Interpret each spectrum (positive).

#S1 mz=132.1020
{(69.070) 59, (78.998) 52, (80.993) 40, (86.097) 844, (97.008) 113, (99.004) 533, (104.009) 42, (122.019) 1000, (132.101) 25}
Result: The ion is C6H14NO2+. Some main peaks are unassigned, so the spectrum may be mixed. Retention time: 233 s.

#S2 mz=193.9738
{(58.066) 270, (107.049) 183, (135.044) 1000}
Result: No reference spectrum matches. No confident formula. Retention time: 234 s.

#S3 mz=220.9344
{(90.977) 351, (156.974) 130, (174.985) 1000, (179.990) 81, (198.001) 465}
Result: Likely inorganic or metal-containing ion. (p = 0.80). Retention time: 235 s.

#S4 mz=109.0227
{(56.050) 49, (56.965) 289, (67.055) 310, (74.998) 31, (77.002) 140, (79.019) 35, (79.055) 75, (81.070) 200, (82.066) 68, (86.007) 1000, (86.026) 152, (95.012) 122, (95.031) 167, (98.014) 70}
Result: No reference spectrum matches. No confident formula. Retention time: 235 s.

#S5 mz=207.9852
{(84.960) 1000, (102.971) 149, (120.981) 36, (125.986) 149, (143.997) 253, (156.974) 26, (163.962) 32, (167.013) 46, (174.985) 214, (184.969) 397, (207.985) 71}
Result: Likely inorganic or metal-containing ion. (p = 0.80). Retention time: 236 s.

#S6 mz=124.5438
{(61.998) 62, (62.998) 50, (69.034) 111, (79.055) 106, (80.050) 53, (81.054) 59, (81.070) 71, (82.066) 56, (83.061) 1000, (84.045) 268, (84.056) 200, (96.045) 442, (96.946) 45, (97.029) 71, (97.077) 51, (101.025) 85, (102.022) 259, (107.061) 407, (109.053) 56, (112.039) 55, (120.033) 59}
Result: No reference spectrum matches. No confident formula. Retention time: 236 s.

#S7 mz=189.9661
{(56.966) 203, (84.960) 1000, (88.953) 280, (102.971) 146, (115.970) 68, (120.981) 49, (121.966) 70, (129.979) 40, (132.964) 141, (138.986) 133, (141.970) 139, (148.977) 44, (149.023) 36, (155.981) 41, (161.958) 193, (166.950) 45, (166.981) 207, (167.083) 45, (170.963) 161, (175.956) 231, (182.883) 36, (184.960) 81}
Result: Likely inorganic or metal-containing ion. (p = 0.80). Retention time: 236 s.

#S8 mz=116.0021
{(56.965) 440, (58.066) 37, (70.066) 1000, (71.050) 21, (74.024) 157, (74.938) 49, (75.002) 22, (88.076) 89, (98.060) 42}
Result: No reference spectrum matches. No confident formula. Retention time: 237 s.

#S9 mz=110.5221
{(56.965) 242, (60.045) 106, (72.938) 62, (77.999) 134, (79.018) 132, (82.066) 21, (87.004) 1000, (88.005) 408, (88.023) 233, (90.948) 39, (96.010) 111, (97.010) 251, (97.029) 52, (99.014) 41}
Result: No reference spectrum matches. No confident formula. Retention time: 238 s.

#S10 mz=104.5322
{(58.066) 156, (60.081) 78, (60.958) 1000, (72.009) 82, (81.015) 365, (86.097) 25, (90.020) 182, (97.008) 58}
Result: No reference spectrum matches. No confident formula. Retention time: 238 s.

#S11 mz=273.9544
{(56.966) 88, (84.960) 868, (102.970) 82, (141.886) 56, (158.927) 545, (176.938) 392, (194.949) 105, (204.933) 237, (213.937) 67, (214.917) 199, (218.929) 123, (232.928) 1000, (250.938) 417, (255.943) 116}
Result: Likely inorganic or metal-containing ion. (p = 0.80). Retention time: 239 s.

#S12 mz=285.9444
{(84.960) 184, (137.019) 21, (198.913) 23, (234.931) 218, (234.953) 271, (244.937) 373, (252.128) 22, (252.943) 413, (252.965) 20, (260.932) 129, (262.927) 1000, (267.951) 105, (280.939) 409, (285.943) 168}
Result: Likely inorganic or metal-containing ion. (p = 0.80). Retention time: 239 s.

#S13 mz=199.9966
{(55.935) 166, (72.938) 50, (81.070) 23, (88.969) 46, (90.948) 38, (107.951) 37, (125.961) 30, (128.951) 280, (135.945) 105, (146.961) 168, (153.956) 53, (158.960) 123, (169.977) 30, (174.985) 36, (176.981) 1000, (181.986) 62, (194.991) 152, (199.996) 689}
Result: Likely inorganic or metal-containing ion. (p = 0.80). Retention time: 241 s.

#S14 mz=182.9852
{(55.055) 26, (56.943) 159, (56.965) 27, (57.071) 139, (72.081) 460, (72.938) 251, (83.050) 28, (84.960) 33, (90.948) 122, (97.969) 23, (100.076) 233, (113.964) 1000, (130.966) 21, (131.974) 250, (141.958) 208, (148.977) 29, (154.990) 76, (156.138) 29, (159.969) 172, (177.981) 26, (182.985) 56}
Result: Likely iron adduct ion: FeC5H7N2O2+. (p = 0.82). Retention time: 245 s.

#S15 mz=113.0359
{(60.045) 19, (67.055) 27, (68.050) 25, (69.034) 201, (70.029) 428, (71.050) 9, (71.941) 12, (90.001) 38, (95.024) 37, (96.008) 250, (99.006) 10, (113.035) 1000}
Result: Tentatively Uracil, O=c1cc[nH]c(=O)[nH]1 (C4H4N2O2, [M+H]+). (p = 0.52). Retention time: 245 s.
Structure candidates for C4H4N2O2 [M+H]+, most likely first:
- 52% Uracil, O=c1cc[nH]c(=O)[nH]1
- 48% none of these
Fragment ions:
- 70.029 = C3H4NO+
- 95.024 = C4H3N2O+
- 96.008 = C4H2NO2+
- 113.035 = C4H5N2O2+ (precursor)

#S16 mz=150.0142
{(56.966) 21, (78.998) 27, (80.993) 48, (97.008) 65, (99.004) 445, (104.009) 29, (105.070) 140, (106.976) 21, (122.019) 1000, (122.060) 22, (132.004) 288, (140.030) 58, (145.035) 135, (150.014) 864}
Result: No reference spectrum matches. No confident formula. Neutral losses: H2O to 132.004, CO to 122.019. Retention time: 245 s.

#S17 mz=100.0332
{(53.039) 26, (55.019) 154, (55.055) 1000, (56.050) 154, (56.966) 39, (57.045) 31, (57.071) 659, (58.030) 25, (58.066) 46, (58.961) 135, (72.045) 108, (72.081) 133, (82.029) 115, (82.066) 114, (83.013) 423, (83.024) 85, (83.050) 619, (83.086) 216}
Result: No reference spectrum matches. No confident formula. By mass alone: 55.055 C4H7+. Retention time: 247 s.

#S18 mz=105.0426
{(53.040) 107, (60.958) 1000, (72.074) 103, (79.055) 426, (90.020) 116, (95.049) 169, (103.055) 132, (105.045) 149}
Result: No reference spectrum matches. No confident formula. Retention time: 248 s.

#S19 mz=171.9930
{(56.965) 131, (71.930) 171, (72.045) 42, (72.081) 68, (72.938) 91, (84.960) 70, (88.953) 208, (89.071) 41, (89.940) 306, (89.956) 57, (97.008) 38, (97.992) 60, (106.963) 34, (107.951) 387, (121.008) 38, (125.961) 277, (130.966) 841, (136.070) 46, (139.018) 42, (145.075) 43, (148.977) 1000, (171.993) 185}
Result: Likely inorganic or metal-containing ion. (p = 0.80). Retention time: 250 s.

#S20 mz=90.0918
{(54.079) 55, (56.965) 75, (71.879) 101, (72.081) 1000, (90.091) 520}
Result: Tentatively Dimethylethanolamine, CN(C)CCO (C4H11NO, [M+H]+). This scan alone may not settle the call. (p = 0.70). Retention time: 250 s.
Structure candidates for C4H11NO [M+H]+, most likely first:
- 70% Dimethylethanolamine, CN(C)CCO
- 30% none of these
Fragment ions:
- 72.081 = C4H10N+
- 90.091 = C4H12NO+ (precursor)

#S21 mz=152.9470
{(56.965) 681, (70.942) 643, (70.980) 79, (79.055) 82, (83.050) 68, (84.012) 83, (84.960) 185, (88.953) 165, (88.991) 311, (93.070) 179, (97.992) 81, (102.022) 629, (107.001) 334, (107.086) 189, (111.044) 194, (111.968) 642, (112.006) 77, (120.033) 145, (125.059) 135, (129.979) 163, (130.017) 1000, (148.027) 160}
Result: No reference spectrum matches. No confident formula. Retention time: 251 s.

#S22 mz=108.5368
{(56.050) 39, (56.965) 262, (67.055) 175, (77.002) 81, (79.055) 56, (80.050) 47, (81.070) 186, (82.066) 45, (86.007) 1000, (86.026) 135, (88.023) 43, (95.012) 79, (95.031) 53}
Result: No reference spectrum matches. No confident formula. Retention time: 251 s.

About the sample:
Acquired on: Q Exactive Plus
Study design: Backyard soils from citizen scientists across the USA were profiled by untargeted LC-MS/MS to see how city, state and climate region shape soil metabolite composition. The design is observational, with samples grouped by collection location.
Run details: state: PA; extract: methanol/dichloromethane/ethyl acetate/acetonitrile 1:1:1:1; material: backyard soil; method: C18 reverse phase, positive mode, Q Exactive Plus; setting: city: Limerick
Dataset: Universtiy of Oklahoma USA soils 2019
